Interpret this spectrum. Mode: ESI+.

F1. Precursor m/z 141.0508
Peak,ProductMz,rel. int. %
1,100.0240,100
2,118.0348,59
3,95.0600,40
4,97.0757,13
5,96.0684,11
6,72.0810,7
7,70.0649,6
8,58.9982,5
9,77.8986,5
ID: Reads as magnesium adduct ion (MgC4H9N2O2+). This scan alone may not settle the call. Observed at 1347 s.

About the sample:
Sample origin: Homo sapiens
Instrument: Q Exactive
Sample: method: pHILIC, Q Exactive, positive mode MS/MS; clinical group: resistant hypertension patients; extract: chloroform/methanol/water (1:3:1); smoking: ExSmoker; material: urine
Study: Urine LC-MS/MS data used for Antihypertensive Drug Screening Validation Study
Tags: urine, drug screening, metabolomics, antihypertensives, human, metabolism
